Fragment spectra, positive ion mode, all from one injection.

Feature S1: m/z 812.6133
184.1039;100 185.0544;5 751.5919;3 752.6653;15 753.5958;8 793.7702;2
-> Best ion formula, uncertain: C46H87NO8P+. This scan alone may not settle the call. Some main peaks are unassigned, so the spectrum may be mixed. Retention 21.1 min.

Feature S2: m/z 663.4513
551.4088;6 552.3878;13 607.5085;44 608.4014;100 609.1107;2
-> The ion is C42H64O4P+. This scan alone may not settle the call. Retention 21.2 min.

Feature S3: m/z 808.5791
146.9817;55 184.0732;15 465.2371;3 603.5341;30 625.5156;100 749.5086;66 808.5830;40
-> Best ion formula, uncertain: C44H84NNaO8P+. Class: Glycerophospholipids. (p = 0.64). Retention 21.2 min.
Fragment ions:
  m/z 808.5830 C44H84NNaO8P+ precursor
  m/z 749.5086 C41H75NaO8P+ (loss of C3H9N)
  m/z 603.5341 C39H71O4+
  m/z 146.9817 C2H5NaO4P+

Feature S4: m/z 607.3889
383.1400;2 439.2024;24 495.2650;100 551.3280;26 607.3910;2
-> Likely formula C38H55O4P ([M+H]+, ion C38H56O4P+). Class: Organic phosphoric acids and derivatives. (p = 0.88). Retention 21.2 min.
Candidates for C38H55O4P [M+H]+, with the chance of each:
  0.16 CC(C)(C)c1ccc(OP(=O)(Oc2ccc(C(C)(C)C)cc2C(C)(C)C)Oc2ccc(C(C)(C)C)cc2C(C)(C)C)cc1 (in silico)
  0.04 (2-tert-butylphenyl) bis(2,4-ditert-butylphenyl) phosphate, CC(C)(C)c1ccc(OP(=O)(Oc2ccccc2C(C)(C)C)Oc2ccc(C(C)(C)C)cc2C(C)(C)C)c(C(C)(C)C)c1
  0.80 not listed
Fragment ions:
  m/z 607.3910 C38H56O4P+ precursor
  m/z 551.3280 C34H48O4P+ (loss of C4H8)
  m/z 495.2650 C30H40O4P+ (loss of C8H16)
  m/z 439.2024 C26H32O4P+ (loss of C12H24)

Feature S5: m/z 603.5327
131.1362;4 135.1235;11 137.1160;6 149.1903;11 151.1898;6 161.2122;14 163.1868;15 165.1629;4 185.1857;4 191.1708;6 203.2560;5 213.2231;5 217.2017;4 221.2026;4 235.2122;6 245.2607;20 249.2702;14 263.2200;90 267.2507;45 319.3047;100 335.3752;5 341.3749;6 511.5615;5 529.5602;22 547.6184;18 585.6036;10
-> Best ion formula, uncertain: C39H71O4+. Retention 21.3 min.

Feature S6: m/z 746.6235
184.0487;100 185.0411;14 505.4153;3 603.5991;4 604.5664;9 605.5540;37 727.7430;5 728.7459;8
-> Best ion formula, uncertain: C42H86N2O6P+. What was isolated is the M+1 isotope of that ion. (p = 0.51). Retention 21.4 min.

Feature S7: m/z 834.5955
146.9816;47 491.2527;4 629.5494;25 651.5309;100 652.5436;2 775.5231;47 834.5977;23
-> Best ion formula, uncertain: C46H86NNaO8P+. (p = 0.59). Retention 21.4 min.
Fragment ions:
  m/z 834.5977 C46H86NNaO8P+ precursor
  m/z 775.5231 C43H77NaO8P+ (loss of C3H9N)
  m/z 629.5494 C41H73O4+
  m/z 146.9816 C2H5NaO4P+

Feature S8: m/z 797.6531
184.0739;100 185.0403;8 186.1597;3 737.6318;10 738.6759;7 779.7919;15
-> Best ion formula, uncertain: C46H90N2O6P+. This scan alone may not settle the call. (p = 0.79). Retention 21.6 min.
Fragment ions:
  m/z 737.6318 C44H86N2O4P+ (loss of C2H4O2)
  m/z 184.0739 C5H15NO4P+

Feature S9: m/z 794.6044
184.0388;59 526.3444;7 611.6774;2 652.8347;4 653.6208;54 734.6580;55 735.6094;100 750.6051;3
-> Best ion formula, uncertain: C46H85NO7P+. Retention 21.7 min.

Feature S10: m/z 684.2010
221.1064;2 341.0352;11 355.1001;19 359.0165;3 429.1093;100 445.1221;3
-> Reads as siloxane background ion. This scan alone may not settle the call. (p = 0.93). Retention 21.8 min.

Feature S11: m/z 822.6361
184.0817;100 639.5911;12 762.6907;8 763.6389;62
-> Best ion formula, uncertain: C48H89NO7P+. This scan alone may not settle the call. Retention 21.8 min.

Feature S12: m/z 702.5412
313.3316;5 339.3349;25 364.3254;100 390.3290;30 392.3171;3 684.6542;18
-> The ion is C39H77NO7P+. Class: Glycerophospholipids. This scan alone may not settle the call. (p = 0.97). Retention 21.8 min.

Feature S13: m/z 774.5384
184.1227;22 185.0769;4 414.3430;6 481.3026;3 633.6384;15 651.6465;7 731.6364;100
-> Best ion formula, uncertain: C43H78NNaO7P+. This scan alone may not settle the call. Some main peaks are unassigned, so the spectrum may be mixed. Retention 21.9 min.

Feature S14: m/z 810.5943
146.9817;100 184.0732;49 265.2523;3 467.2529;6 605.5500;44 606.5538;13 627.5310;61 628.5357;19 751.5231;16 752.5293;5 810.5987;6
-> Best ion formula, uncertain: C44H86NNaO8P+. This scan alone may not settle the call. (p = 0.85). Retention 22.1 min.
Fragment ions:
  m/z 810.5987 C44H86NNaO8P+ precursor
  m/z 751.5231 C41H77NaO8P+ (loss of C3H9N)
  m/z 605.5500 C39H73O4+
  m/z 467.2529 C23H41NaO6P+
  m/z 146.9817 C2H5NaO4P+

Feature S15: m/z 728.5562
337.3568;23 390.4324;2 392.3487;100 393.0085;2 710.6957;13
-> The ion is C41H79NO7P+. This scan alone may not settle the call. Retention 22.1 min.

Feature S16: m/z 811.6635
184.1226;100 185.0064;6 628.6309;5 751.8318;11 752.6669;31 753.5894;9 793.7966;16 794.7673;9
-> Best ion formula, uncertain: C47H92N2O6P+. This scan alone may not settle the call. Some main peaks are unassigned, so the spectrum may be mixed. Retention 22.2 min.

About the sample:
Acquired on: LTQ Velos ETD
Study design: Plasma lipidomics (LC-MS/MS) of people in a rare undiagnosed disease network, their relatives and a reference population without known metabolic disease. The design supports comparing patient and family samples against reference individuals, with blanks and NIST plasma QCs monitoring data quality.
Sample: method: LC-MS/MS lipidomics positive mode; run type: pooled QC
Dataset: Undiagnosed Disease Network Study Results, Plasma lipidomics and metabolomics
